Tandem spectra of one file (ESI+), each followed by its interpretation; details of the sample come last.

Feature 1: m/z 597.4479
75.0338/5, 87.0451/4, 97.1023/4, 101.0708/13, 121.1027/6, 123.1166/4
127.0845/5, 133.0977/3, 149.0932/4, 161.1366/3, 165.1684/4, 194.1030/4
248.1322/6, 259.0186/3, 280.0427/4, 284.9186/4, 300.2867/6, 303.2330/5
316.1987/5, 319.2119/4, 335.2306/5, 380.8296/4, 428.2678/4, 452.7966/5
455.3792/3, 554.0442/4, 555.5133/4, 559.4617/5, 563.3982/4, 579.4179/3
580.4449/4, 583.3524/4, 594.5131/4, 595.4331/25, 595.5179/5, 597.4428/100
Small ions: 123.1166 C9H15+, 101.0708 C4H9N2O+. RT 11.2 min.

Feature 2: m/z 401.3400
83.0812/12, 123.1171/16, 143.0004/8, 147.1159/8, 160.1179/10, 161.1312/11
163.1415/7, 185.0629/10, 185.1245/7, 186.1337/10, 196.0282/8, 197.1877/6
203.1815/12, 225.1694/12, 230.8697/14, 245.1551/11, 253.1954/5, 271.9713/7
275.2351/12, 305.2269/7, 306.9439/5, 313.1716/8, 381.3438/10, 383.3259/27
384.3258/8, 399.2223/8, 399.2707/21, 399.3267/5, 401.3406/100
Ion formula C27H45O2+; adduct and structure open. This scan alone may not settle the call. RT 11.0 min.

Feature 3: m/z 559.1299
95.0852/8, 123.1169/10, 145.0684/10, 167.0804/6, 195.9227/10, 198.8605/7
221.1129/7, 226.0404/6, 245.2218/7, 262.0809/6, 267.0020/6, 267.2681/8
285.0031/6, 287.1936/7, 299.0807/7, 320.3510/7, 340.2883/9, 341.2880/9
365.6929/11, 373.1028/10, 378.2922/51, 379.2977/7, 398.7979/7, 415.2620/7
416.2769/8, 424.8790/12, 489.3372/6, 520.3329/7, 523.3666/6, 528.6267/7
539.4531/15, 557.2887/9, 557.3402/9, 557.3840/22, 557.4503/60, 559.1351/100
Small ions: 123.1169 C9H15+, 95.0852 C7H11+. RT 10.7 min.

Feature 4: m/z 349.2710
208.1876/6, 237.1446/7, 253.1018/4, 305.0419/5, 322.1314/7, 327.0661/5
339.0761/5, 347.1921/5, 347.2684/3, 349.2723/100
Ion formula C20H38NaO3+; adduct and structure open. This ion alone may not settle the call. RT 10.6 min.

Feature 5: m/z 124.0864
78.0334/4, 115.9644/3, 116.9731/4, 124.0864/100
Ion formula C6H10N3+; adduct and structure open. This scan alone may not settle the call. RT 11.1 min.

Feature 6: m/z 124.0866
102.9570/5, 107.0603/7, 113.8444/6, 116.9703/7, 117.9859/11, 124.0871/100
Likely formula C6H9N3 ([M+H]+, ion C6H10N3+). RT 11.0 min.

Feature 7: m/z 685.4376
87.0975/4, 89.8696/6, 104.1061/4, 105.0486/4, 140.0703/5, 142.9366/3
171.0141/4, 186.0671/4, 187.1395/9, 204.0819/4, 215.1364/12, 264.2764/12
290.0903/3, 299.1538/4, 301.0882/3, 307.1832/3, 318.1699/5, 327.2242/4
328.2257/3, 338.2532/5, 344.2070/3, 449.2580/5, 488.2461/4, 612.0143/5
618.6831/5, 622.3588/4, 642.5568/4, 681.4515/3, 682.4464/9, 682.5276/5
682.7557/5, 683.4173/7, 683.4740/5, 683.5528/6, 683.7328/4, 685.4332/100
Tentative composition C42H63NaO4P+. This ion alone may not settle the call. RT 10.6 min.

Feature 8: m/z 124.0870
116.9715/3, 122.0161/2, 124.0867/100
Tentative composition C6H10N3+. This scan alone may not settle the call. RT 10.9 min.

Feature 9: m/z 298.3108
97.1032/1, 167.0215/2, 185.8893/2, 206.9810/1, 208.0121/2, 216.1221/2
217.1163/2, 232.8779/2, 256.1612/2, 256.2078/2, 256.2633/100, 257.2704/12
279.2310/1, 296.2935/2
Likely formula C19H39NO ([M+H]+, ion C19H40NO+). RT 10.8 min.
Peak formulas, by exact mass: 256.2633: C16H34NO+ loss of C3H6

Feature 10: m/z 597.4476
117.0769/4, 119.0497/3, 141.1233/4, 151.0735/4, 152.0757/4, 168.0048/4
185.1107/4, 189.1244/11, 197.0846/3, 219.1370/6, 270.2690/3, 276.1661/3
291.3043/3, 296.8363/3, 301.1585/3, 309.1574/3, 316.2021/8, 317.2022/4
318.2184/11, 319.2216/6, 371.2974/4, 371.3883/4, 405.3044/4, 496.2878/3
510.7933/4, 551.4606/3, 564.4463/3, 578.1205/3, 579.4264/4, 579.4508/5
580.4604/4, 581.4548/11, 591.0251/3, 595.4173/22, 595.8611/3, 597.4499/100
Tentative composition C38H61O5+. This scan alone may not settle the call. RT 11.2 min.

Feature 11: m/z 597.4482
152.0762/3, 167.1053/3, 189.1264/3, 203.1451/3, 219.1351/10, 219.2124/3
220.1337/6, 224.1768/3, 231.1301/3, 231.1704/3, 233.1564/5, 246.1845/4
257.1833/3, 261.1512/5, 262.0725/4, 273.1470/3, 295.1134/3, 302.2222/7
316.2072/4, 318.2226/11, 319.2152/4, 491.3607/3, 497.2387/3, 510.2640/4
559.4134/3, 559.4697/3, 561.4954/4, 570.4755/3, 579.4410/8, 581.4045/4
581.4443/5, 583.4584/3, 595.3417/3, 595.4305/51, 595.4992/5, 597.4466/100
Tentative composition C38H61O5+. This scan alone may not settle the call. RT 11.2 min.

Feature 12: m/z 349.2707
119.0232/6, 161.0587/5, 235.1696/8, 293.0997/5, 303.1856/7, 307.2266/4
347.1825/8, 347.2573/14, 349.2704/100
Ion formula C20H38NaO3+; adduct and structure open. This ion alone may not settle the call. RT 10.6 min.

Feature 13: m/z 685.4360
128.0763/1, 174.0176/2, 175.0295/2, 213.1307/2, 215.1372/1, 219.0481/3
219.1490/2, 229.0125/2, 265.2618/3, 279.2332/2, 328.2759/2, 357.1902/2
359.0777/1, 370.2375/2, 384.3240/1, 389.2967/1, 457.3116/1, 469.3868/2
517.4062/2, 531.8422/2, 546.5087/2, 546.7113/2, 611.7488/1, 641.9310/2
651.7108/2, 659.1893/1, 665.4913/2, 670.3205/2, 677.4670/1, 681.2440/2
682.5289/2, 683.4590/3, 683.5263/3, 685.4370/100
Ion formula C42H63NaO4P+; adduct and structure open. This ion alone may not settle the call. RT 11.2 min.

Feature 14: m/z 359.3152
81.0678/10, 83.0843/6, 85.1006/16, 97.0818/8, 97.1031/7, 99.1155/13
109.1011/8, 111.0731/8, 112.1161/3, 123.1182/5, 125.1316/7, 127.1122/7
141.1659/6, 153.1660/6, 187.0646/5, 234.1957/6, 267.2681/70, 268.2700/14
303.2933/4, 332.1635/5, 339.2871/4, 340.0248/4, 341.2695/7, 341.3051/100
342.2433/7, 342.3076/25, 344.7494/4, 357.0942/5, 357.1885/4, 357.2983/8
Likely formula C21H42O4 ([M+H]+, ion C21H43O4+). This scan alone may not settle the call. RT 10.6 min.
Peak formulas, by exact mass: 83.0843: C6H11+; 85.1006: C6H13+; 109.1011: C8H13+; 125.1316: C9H17+; 127.1122: C8H15O+; 267.2681: C18H35O+ loss of C3H8O3; 341.3051: C21H41O3+ loss of H2O

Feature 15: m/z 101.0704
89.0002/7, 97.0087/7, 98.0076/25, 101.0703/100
Ion formula C4H9N2O+; adduct and structure open. This scan alone may not settle the call. RT 10.9 min.

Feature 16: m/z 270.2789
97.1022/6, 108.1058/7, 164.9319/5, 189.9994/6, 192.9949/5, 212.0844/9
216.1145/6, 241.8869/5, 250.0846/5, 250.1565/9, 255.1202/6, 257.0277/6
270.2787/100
Tentative composition C17H36NO+. This scan alone may not settle the call. RT 10.9 min.

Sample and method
Source: Mus musculus
Mass spectrometer: maXis
Health: HCC
Extract: ethanol-water (9:1)
Material: feces
Strain: C57Bl/6
Antibiotics: none
Treatment: high-fat diet
Time: 11 months
Method: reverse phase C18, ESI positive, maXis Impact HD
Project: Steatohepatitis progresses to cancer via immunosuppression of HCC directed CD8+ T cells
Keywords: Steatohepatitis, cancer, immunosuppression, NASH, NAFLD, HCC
